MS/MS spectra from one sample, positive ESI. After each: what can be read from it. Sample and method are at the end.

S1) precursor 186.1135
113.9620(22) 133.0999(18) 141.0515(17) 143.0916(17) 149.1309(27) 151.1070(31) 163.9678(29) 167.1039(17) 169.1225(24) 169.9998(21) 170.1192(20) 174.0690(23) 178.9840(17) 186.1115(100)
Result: Tentative composition C9H16NO3+. This scan alone may not settle the call. Eluted at 0.8 min.

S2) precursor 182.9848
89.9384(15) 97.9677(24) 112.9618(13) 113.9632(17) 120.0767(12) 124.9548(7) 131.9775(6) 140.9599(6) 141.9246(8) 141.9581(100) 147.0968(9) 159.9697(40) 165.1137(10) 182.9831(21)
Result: Reads as inorganic or metal-containing ion. Estimated probability 0.80. Eluted at 1.7 min.

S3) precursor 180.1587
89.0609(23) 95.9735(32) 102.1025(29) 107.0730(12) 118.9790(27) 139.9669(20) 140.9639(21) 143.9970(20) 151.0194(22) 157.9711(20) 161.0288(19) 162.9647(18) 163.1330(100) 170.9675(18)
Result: Losses from the precursor: NH3 to 163.1330. By mass alone: 163.1330 C8H19O3+. Eluted at 1.4 min.

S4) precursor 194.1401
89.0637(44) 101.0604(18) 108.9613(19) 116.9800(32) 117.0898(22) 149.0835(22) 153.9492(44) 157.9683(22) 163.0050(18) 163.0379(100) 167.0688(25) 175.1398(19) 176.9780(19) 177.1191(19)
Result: Not annotated. Eluted at 0.9 min.

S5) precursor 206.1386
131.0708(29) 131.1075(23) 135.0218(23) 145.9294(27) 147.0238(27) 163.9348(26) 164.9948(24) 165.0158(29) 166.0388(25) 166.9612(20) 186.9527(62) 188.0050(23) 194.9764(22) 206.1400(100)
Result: Tentative composition C9H20NO4+. Some main peaks are unassigned, so the spectrum may be mixed. Eluted at 1.2 min.

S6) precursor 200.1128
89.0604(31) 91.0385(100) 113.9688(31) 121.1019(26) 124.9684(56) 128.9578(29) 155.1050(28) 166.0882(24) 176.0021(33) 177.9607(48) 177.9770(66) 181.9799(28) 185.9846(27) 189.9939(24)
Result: Tentative composition C6H18NO6+. The call may need more than this one scan. Some main peaks are unassigned, so the spectrum may be mixed. Eluted at 0.8 min.

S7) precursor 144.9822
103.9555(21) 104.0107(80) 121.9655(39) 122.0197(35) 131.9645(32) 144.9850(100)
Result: Probably not a sample metabolite as such: iron adduct ion, FeC3H7NO2+. Estimated probability 0.96. Eluted at 2.1 min.

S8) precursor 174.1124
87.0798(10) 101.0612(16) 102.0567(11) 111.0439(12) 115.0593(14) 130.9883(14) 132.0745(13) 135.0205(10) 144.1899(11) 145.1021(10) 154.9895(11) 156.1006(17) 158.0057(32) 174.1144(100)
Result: Losses from the precursor: H2O to 156.1006. Eluted at 0.9 min.

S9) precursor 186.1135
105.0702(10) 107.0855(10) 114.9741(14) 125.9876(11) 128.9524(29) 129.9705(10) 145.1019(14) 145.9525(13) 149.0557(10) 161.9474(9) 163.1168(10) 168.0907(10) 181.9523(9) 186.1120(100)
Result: Tentative composition C9H16NO3+. This scan alone may not settle the call. Eluted at 1.2 min.

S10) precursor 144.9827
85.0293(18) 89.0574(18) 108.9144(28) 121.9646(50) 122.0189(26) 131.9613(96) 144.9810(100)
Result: Probably not a sample metabolite as such: iron adduct ion, FeC3H7NO2+. This scan alone may not settle the call. Estimated probability 0.94. Eluted at 2.2 min.

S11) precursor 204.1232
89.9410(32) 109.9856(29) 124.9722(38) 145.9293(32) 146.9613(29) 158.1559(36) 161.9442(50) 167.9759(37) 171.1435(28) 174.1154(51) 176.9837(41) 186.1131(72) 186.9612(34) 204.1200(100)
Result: Losses from the precursor: H2O to 186.1131. Eluted at 1.3 min.

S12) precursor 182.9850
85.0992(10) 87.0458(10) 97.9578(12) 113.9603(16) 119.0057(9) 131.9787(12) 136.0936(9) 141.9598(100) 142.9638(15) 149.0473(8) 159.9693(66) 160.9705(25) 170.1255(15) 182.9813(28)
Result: Reads as inorganic or metal-containing ion. This scan alone may not settle the call. Estimated probability 0.78. Eluted at 1.6 min.

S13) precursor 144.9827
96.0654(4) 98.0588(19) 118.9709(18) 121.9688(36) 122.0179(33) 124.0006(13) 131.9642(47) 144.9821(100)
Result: Tentative composition C5H2N2NaS+. Some main peaks are unassigned, so the spectrum may be mixed. Eluted at 1.3 min.

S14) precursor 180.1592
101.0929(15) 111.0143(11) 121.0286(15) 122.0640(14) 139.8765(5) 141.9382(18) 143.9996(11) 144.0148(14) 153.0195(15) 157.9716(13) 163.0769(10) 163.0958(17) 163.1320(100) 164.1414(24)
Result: Losses from the precursor: NH3 to 163.1320. By mass alone: 163.1320 C8H19O3+. Eluted at 1.2 min.

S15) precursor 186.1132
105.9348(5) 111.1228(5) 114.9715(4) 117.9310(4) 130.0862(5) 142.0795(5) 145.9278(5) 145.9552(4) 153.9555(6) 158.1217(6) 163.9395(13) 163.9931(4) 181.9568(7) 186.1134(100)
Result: Tentative composition C9H16NO3+. Eluted at 1.5 min.

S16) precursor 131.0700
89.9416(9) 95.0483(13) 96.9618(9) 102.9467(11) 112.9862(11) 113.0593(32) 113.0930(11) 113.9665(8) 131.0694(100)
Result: C6H11O3+; most likely C6H10O3 as [M+H]+. No structure assigned. Eluted at 1.0 min.

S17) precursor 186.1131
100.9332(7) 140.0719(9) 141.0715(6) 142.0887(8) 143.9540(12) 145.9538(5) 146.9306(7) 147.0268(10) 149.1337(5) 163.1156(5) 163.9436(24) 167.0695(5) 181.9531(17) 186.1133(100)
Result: Tentative composition C9H16NO3+. This scan alone may not settle the call. Eluted at 1.6 min.

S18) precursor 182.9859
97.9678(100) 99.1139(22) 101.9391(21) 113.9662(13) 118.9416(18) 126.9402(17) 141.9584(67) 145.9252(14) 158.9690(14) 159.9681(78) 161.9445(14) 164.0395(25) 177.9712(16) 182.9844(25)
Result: Reads as inorganic or metal-containing ion. This scan alone may not settle the call. Estimated probability 0.78. Eluted at 1.7 min.

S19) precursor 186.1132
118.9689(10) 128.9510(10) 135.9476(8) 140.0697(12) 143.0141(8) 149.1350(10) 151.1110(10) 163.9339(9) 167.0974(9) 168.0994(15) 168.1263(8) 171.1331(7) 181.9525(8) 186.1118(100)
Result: C9H16NO3+; most likely C9H15NO3 as [M+H]+. No structure assigned. Eluted at 1.0 min.

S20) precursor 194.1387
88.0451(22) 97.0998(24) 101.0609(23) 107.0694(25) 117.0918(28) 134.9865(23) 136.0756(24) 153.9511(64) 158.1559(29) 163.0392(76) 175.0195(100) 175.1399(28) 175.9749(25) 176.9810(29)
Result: By mass alone: 117.0918 C6H13O2+, 107.0694 C4H11O3+. Eluted at 1.1 min.

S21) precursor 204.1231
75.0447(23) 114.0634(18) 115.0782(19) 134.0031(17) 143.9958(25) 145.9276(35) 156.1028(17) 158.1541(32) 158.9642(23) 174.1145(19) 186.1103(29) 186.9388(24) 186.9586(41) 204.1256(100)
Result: By mass alone: 156.1028 C8H14NO2+, 75.0447 C3H7O2+. Eluted at 1.3 min.

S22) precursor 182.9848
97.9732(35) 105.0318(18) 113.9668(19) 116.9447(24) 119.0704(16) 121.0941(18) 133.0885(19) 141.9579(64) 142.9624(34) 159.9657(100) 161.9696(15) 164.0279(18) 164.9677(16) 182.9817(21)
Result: Reads as inorganic or metal-containing ion. This scan alone may not settle the call. Estimated probability 0.77. Eluted at 1.8 min.

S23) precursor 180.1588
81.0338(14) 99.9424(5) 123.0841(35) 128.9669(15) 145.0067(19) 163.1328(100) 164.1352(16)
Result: Losses from the precursor: NH3 to 163.1328. By mass alone: 163.1328 C8H19O3+. Eluted at 1.3 min.

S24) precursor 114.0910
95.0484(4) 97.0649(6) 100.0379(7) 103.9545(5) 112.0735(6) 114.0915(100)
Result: Ion formula C6H12NO+; adduct and structure open. Eluted at 0.9 min.

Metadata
Mass spectrometer: maXis
Study design: Saliva from children with severe dental caries and caries-free children was profiled by untargeted LC-MS/MS to check whether small-molecule profiles differ with oral health status. The results were compared with biosynthetic gene clusters predicted from oral metagenomes.
Preparation in this study: Saliva extracted with methanol-water (4:1); reverse-phase C18 LC-MS/MS, positive electrospray ionisation, maXis QTOF; features processed with MZmine2 and GNPS.
Run type: pooled QC
Method: C18 reverse phase, ESI positive, maXis
Dataset: Children Saliva
MassIVE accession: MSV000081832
